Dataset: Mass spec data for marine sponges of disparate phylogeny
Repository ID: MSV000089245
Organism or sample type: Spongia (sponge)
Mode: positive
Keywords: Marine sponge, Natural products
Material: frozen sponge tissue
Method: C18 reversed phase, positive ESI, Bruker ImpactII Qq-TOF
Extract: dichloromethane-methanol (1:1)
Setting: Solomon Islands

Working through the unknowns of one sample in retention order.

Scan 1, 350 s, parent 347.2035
Ion at 163.072, int. 100;
Ion at 164.074, int. 7;
Ion at 177.088, int. 20 C7H9N6+;
Ion at 207.099, int. 5 C7H15N2O5+;
Ion at 209.115, int. 6;
Ion at 239.125, int. 70;
Ion at 240.128, int. 6;
Ion at 283.152, int. 3;
Ion at 315.177, int. 16 C12H23N6O4+;
Ion at 318.123, int. 3
Which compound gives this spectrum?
[M+H]+ of C13H26N6O5; best candidate, uncertain: COCNc1nc(N(COC)COC)nc(N(COC)COC)n1. Class: Triazines. Confidence 0.69.
Ranked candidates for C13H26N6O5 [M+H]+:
COCNc1nc(N(COC)COC)nc(N(COC)COC)n1 0.69
something else 0.31

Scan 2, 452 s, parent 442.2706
Ion at 95.060, int. 33 C5H7N2+;
Ion at 95.086, int. 61 C7H11+;
Ion at 107.086, int. 11 C8H11+;
Ion at 109.102, int. 19 C8H13+;
Ion at 110.072, int. 10 C5H8N3+;
Ion at 121.102, int. 15;
Ion at 135.117, int. 23;
Ion at 180.114, int. 13 C9H14N3O+;
Ion at 191.180, int. 43;
Ion at 206.093, int. 18 C10H12N3O2+;
Ion at 208.108, int. 30 C10H14N3O2+;
Ion at 234.088, int. 100 C11H12N3O3+;
Ion at 235.090, int. 16;
Ion at 398.280, int. 91 C24H36N3O2+;
Ion at 399.283, int. 27;
Ion at 424.259, int. 43 C25H34N3O3+;
Ion at 425.262, int. 12;
Ion at 442.270, int. 48 precursor
Identity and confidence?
Ion C25H36N3O4+, likely [M+H]+ of C25H35N3O4; structure open. Confidence 0.73.

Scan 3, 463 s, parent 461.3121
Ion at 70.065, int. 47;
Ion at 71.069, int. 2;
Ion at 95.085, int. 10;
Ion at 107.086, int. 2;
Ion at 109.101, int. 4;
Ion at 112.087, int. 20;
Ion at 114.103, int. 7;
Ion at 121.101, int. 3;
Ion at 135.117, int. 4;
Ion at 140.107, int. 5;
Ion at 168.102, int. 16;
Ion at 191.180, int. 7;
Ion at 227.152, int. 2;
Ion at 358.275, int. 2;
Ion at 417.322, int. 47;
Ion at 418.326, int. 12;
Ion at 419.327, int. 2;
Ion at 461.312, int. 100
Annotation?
Mass differences fit CO2 to 417.322. Small ions: 109.101 C8H13+, 95.085 C7H11+, 70.065 C4H8N+. Commonly read as 70.065 (proline immonium), though other structures fit. Tentative formulas, best first: C25H41N4O4+ (score 0.08, explains 86%). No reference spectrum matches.

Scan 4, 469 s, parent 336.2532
Ion at 67.055, int. 3;
Ion at 79.055, int. 3;
Ion at 81.070, int. 10 C6H9+;
Ion at 86.060, int. 27 C4H8NO+;
Ion at 93.070, int. 10 C7H9+;
Ion at 95.086, int. 84 C7H11+;
Ion at 96.089, int. 7;
Ion at 107.085, int. 12 C8H11+;
Ion at 109.101, int. 33 C8H13+;
Ion at 121.101, int. 19;
Ion at 135.117, int. 28;
Ion at 136.121, int. 3;
Ion at 146.081, int. 100 C6H12NO3+;
Ion at 147.084, int. 7;
Ion at 149.132, int. 4;
Ion at 191.179, int. 39;
Ion at 192.183, int. 6;
Ion at 336.253, int. 63 precursor
What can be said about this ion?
Ion C20H34NO3+, likely [M+H]+ of C20H33NO3; structure open. Confidence 0.87.

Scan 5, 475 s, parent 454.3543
Ion at 81.070, int. 3;
Ion at 95.086, int. 6 C7H11+;
Ion at 107.085, int. 3;
Ion at 109.101, int. 5 C8H13+;
Ion at 121.101, int. 4;
Ion at 123.117, int. 2;
Ion at 135.117, int. 3;
Ion at 149.133, int. 3;
Ion at 163.148, int. 3;
Ion at 164.093, int. 100 C7H10N5+;
Ion at 165.096, int. 9;
Ion at 191.180, int. 3;
Ion at 454.354, int. 80 precursor
Annotation?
Tentative composition C27H44N5O+. Confidence 0.65.
Ranked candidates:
agelisamine A, CN=c1ncn(C)c2ncn(CC=C(C)CCC3(C)C(C)CCC4(O)C3CCCC4(C)C)c12 as [M+H]+ 0.25
CC(=CCn1cnc2c1c(=N)[n+](C)cn2C)CCC1(C)C(C)CCC2(O)C1CCCC2(C)C as [M]+ 0.17
something else 0.58

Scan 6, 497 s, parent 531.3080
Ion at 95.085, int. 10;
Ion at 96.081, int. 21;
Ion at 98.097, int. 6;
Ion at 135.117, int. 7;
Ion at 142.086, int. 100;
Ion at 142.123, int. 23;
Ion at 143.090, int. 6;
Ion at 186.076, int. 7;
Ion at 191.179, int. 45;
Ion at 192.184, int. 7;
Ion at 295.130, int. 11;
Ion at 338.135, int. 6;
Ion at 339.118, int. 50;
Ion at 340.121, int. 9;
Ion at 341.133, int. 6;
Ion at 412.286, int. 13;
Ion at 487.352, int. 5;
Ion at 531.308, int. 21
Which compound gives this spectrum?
Tentative formulas, best first: C29H43N2O7+ (score 0.53, explains 86%). If right, neutral C29H42N2O7, [M+H]+. Under C29H43N2O7+: main product ions: 412.286 C26H38NO3+, 341.133 C15H21N2O7+, 339.118 C15H19N2O7+, 295.130 C14H19N2O5+, 186.076 C8H12NO4+, 142.123 C8H16NO+, 142.086 C7H12NO2+, 98.097 C6H12N+, 96.081 C6H10N+, 95.085 C7H11+. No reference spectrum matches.

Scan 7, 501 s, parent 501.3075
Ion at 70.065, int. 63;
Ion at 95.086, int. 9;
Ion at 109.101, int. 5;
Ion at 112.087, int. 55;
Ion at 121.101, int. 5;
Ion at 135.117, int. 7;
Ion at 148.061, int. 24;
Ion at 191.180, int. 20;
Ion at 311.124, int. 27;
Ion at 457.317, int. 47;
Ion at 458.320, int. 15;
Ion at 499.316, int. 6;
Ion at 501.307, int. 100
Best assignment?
Mass differences fit CO2 to 457.317. Small ions: 109.101 C8H13+, 95.086 C7H11+, 70.065 C4H8N+. Commonly read as 70.065 (proline immonium), though other structures fit. No formula scored well. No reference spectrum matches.

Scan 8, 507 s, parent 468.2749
Ion at 95.086, int. 9 C7H11+;
Ion at 110.059, int. 9 C6H8NO+;
Ion at 128.071, int. 45 C6H10NO2+;
Ion at 140.070, int. 33 C7H10NO2+;
Ion at 153.054, int. 6 C8H9O3+;
Ion at 189.054, int. 16 C11H9O3+;
Ion at 190.059, int. 6;
Ion at 191.070, int. 14 C11H11O3+;
Ion at 203.071, int. 16 C12H11O3+;
Ion at 217.086, int. 10 C13H13O3+;
Ion at 231.101, int. 6;
Ion at 245.117, int. 6 C15H17O3+;
Ion at 259.133, int. 6 C16H19O3+;
Ion at 281.114, int. 9 C16H18NaO3+;
Ion at 341.211, int. 100;
Ion at 342.214, int. 19;
Ion at 424.285, int. 12 C25H39NNaO3+;
Ion at 468.275, int. 60 precursor
What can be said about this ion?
Tentative composition C26H39NNaO5+. This ion alone may not settle the call. Confidence 0.58.
